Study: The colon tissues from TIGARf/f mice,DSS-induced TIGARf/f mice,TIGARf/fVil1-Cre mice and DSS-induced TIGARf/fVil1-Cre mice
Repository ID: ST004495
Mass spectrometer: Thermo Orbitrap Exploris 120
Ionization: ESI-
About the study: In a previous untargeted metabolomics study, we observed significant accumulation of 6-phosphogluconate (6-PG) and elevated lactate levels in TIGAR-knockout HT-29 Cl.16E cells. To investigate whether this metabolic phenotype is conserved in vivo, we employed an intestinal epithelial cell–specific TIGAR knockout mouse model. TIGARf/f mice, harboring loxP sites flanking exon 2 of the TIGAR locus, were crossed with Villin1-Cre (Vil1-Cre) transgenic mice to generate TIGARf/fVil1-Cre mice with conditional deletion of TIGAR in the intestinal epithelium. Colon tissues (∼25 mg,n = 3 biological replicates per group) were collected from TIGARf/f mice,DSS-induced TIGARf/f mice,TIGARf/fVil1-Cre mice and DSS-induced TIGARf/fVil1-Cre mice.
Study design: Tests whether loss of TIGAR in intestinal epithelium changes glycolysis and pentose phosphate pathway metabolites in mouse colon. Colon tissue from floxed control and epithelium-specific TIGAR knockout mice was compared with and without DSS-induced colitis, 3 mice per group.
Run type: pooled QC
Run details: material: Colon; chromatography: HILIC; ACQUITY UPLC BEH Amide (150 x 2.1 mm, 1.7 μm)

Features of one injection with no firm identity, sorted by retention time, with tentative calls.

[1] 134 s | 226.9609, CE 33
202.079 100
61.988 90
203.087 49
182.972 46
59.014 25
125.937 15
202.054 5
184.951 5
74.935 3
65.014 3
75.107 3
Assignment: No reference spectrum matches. Formula: undetermined. Losses from the precursor: CO2 to 182.972. By mass alone: 59.014 C2H3O2-. The spectrum may be mixed.

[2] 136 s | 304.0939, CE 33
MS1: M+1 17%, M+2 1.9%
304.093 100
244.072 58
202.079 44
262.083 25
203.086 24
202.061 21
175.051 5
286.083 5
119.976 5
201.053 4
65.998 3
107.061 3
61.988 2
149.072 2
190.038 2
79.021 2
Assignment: Ion formula probably C14H14N3O5-.

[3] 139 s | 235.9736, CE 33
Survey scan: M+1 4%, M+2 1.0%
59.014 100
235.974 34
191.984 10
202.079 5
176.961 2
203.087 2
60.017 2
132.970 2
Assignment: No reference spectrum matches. Formula: undetermined. Losses from the precursor: CO2 to 191.984.

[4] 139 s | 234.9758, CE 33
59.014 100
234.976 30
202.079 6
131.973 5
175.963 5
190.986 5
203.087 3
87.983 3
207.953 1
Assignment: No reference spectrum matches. Ranked ion formulas (unconfirmed): C6H4ClN2O6- (score 0.12, explains 82%). By mass alone: 59.014 C2H3O2-.

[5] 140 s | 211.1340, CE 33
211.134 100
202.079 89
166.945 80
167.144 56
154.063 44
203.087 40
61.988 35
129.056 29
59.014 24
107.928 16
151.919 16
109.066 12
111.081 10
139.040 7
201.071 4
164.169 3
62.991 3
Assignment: Ion formula C12H19O3-; adduct and structure open. The spectrum may be mixed.

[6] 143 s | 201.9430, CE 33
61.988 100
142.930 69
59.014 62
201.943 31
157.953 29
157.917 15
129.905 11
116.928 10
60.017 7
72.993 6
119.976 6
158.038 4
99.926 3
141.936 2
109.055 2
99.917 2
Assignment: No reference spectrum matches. Formula: undetermined. The spectrum may be mixed.

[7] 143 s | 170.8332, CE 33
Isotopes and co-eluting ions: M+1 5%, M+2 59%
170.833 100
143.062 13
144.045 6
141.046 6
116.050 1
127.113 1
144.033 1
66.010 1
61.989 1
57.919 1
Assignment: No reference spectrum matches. Formula: undetermined.

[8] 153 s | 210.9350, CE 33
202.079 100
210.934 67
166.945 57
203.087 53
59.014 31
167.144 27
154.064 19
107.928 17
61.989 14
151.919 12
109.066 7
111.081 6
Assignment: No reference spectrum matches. Formula: undetermined. Losses from the precursor: CO2 to 166.945. The spectrum may be mixed.

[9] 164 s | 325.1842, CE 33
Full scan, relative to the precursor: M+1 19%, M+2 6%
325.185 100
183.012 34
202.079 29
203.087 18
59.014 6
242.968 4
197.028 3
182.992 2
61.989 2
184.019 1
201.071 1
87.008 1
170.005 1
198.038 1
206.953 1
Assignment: Ion C18H29O3S-, likely [M-H]- of C18H30O3S; structure open.

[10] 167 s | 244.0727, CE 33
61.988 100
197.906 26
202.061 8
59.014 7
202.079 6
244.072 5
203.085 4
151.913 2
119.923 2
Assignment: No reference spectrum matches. Ranked ion formulas (unconfirmed): C12H10N3O3- (score 0.77, explains 45%). By mass alone: 59.014 C2H3O2-. The spectrum may be mixed.

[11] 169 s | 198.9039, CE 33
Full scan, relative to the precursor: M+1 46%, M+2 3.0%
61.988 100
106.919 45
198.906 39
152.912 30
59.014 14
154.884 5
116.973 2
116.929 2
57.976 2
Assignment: Likely inorganic or metal-containing ion. Confidence 0.80.

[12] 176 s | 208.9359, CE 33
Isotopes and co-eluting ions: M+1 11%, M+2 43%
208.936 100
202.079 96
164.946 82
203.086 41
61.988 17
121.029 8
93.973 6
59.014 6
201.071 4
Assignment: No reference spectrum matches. Formula: undetermined. Losses from the precursor: CO2 to 164.946.

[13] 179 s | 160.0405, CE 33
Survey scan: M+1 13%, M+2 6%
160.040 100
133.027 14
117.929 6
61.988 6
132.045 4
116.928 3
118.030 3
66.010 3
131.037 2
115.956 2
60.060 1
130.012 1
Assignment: Ion formula probably C9H6NO2-.

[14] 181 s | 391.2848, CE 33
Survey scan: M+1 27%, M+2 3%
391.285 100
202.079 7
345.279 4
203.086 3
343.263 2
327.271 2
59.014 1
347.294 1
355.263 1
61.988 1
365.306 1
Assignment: Ion formula C24H39O4-; adduct and structure open.

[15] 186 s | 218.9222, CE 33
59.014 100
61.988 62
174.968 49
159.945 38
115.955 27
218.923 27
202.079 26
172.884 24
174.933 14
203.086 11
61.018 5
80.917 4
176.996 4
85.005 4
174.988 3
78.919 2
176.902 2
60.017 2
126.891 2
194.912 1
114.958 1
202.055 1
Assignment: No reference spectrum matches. Formula: undetermined. The spectrum may be mixed.
